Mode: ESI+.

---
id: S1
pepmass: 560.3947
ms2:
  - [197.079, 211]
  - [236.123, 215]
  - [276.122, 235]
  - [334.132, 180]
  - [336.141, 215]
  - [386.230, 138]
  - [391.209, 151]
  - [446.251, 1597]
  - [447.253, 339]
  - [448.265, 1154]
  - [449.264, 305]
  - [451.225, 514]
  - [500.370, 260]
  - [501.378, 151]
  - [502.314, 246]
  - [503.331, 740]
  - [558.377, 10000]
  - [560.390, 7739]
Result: The ion is C31H55NNaO6+. This scan alone may not settle the call. Retention 5.1 min.

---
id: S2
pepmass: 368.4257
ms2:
  - [256.301, 1089, "C17H38N+ loss of C8H16"]
  - [257.314, 249]
  - [368.425, 10000, "C25H54N+ precursor"]
Result: C25H54N+; most likely C25H54N as [M]+. No structure assigned. Retention 4.0 min.
Possible structures for C25H54N [M]+ (probability): 0.47 methyltrioctylammonium, CCCCCCCC[N+](C)(CCCCCCCC)CCCCCCCC | 0.53 not listed

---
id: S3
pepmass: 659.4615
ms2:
  - [228.133, 1965]
  - [246.149, 7112]
  - [247.133, 1681, "C15H19O3+"]
  - [269.149, 2764]
  - [274.142, 4690]
  - [292.155, 10000, "C16H22NO4+"]
  - [310.164, 1883]
  - [314.133, 2982]
  - [374.159, 3279, "C18H25NNaO6+"]
  - [426.262, 5803, "C24H37NNaO4+"]
  - [486.284, 8200, "C26H41NNaO6+ loss of C10H23NO"]
  - [487.290, 2969]
  - [546.303, 3171]
  - [547.324, 1870]
  - [577.455, 2263]
  - [598.410, 8006, "C34H57NNaO6+ loss of C2H7NO"]
  - [599.425, 4892, "C35H60NaO6+ loss of CH4N2O"]
  - [600.435, 2969]
Result: C36H64N2NaO7+; most likely C36H64N2O7 as [M+Na]+. No structure assigned. This scan alone may not settle the call. Retention 5.2 min.

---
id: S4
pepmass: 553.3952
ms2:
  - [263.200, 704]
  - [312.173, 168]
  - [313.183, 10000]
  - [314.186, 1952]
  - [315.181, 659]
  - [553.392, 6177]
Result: Tentative composition C30H58NaO5S+. This scan alone may not settle the call. Retention 6.0 min.
Possible structures for C30H58O5S [M+Na]+ (probability): 0.24 Didodecyl 3,3'-sulphinylbispropionate, CCCCCCCCCCCCOC(=O)CC[S+]([O-])CCC(=O)OCCCCCCCCCCCC | 0.76 not listed

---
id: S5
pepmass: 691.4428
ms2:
  - [205.084, 473, "C10H14NaO3+"]
  - [233.080, 521]
  - [251.090, 1964]
  - [252.096, 391]
  - [269.103, 1183, "C13H17O6+"]
  - [325.165, 424, "C17H25O6+"]
  - [459.271, 618, "C25H40NaO6+"]
  - [460.272, 428]
  - [516.329, 381]
  - [519.296, 603, "C27H44NaO8+ loss of C10H20O2"]
  - [571.398, 476]
  - [579.309, 521, "C29H48NaO10+ loss of C8H16"]
  - [628.458, 369]
  - [631.419, 1697, "C35H60NaO8+ loss of C2H4O2"]
  - [632.429, 715]
  - [688.473, 2717]
  - [689.481, 1014]
  - [691.441, 10000, "C37H64NaO10+ precursor"]
Result: Tentative composition C37H64NaO10+. Retention 5.5 min.

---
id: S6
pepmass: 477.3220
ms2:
  - [153.048, 258]
  - [171.060, 657]
  - [253.066, 89]
  - [305.173, 527, "C16H26NaO4+ loss of C10H20O2"]
  - [306.176, 147]
  - [365.195, 1324, "C18H30NaO6+ loss of C8H16"]
  - [366.199, 259]
  - [417.296, 1122, "C24H42NaO4+ loss of C2H4O2"]
  - [418.301, 260]
  - [477.319, 10000, "C26H46NaO6+ precursor"]
Result: Tentative composition C26H46NaO6+. Retention 5.1 min.

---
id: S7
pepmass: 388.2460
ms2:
  - [176.101, 538]
  - [276.120, 3098, "C13H19NNaO4+ loss of C8H16"]
  - [328.226, 650, "C19H31NNaO2+ loss of C2H4O2"]
  - [386.296, 435]
  - [388.247, 10000, "C21H35NNaO4+ precursor"]
Result: Tentative composition C21H35NNaO4+. Retention 3.8 min.
Possible structures for C21H35NO4 [M+Na]+ (probability): 0.14 CCCCC1C(C(=O)OC(C)(C)C)=C(C)NC(C)=C1C(=O)OC(C)(C)C | 0.86 not listed

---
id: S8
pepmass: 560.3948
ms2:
  - [305.176, 422, "C18H25O4+"]
  - [388.245, 1154, "C21H35NNaO4+ loss of C10H20O2"]
  - [448.264, 1307, "C23H39NNaO6+ loss of C8H16"]
  - [449.265, 457]
  - [498.354, 537]
  - [500.370, 1825, "C29H51NNaO4+ loss of C2H4O2"]
  - [501.367, 588]
  - [503.330, 361, "C28H48NaO6+ loss of C3H7N"]
  - [558.372, 889]
  - [560.393, 10000, "C31H55NNaO6+ precursor"]
Result: C31H55NNaO6+; most likely C31H55NO6 as [M+Na]+. No structure assigned. Retention 5.2 min.

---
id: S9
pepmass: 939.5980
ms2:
  - [301.175, 129, "C17H26NaO3+"]
  - [661.403, 262, "C39H58NaO7+"]
  - [937.584, 107]
  - [939.594, 10000, "C56H84NaO10+ precursor"]
Result: Likely CC(C)(C)c1cc(CCC(=O)OCC(CO)(COC(=O)CCc2cc(C(C)(C)C)c(O)c(C(C)(C)C)c2)COC(=O)CCc2cc(C(C)(C)C)c(O)c(C(C)(C)C)c2)cc(C(C)(C)C)c1O (C56H84O10, [M+Na]+). Retention 5.5 min.
Possible structures for C56H84O10 [M+Na]+ (probability): 0.70 CC(C)(C)c1cc(CCC(=O)OCC(CO)(COC(=O)CCc2cc(C(C)(C)C)c(O)c(C(C)(C)C)c2)COC(=O)CCc2cc(C(C)(C)C)c(O)c(C(C)(C)C)c2)cc(C(C)(C)C)c1O | 0.30 not listed

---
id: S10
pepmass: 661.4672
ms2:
  - [207.066, 362, "C11H11O4+"]
  - [225.073, 619, "C9H14NaO5+"]
  - [377.198, 344]
  - [489.318, 800, "C27H46NaO6+ loss of C10H20O2"]
  - [549.338, 492, "C29H50NaO8+ loss of C8H16"]
  - [601.446, 878]
  - [602.454, 465]
  - [658.503, 818]
  - [659.497, 468]
  - [661.465, 10000, "C37H66NaO8+ precursor"]
Result: C37H66NaO8+; most likely C37H66O8 as [M+Na]+. No structure assigned. This scan alone may not settle the call. Retention 6.4 min.

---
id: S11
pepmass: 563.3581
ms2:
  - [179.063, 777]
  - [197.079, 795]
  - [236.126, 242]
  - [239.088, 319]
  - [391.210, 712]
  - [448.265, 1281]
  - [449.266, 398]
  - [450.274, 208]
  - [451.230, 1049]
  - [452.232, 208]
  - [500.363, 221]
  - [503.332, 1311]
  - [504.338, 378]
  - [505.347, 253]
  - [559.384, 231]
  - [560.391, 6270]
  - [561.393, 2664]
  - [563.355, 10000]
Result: Tentative composition C30H52NaO8+. Retention 5.1 min.

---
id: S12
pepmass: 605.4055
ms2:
  - [179.066, 146, "C8H12NaO3+"]
  - [207.062, 457, "C9H12NaO4+"]
  - [225.073, 831, "C9H14NaO5+"]
  - [281.141, 110]
  - [299.150, 149, "C15H23O6+"]
  - [321.134, 203, "C17H21O6+"]
  - [381.149, 170, "C17H26NaO8+"]
  - [433.259, 710, "C23H38NaO6+ loss of C10H20O2"]
  - [434.263, 102]
  - [490.319, 153]
  - [493.280, 676, "C25H42NaO8+ loss of C8H16"]
  - [494.278, 159]
  - [545.380, 1343, "C31H54NaO6+ loss of C2H4O2"]
  - [546.383, 612]
  - [547.388, 148]
  - [602.438, 715]
  - [603.442, 389]
  - [605.404, 10000, "C33H58NaO8+ precursor"]
Result: Tentative composition C33H58NaO8+. Retention 5.6 min.

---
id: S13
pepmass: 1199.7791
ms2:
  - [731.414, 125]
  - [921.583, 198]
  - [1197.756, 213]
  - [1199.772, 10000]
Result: Tentative composition C73H108NaO12+. Retention 6.6 min.

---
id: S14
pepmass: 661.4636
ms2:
  - [225.077, 453, "C11H13O5+"]
  - [377.188, 297]
  - [437.211, 460, "C21H34NaO8+"]
  - [489.323, 552, "C27H46NaO6+ loss of C10H20O2"]
  - [549.342, 1305, "C29H50NaO8+ loss of C8H16"]
  - [601.447, 994]
  - [602.445, 301]
  - [658.497, 1008]
  - [659.505, 453]
  - [661.466, 10000, "C37H66NaO8+ precursor"]
Result: C37H66NaO8+; most likely C37H66O8 as [M+Na]+. No structure assigned. Retention 6.4 min.

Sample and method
Organism listed for the study: Actnobacteria
MS platform: Bruker micrOTOF-QII
Preparation in this study: Marine actinobacterial strains cultured and extracted; analysed by LC-MS on a Bruker micrOTOF-QII.
Strain: CNB408
Method: Bruker micrOTOF-QII LC-MS
Project: Actinobacteria - 1000Strains
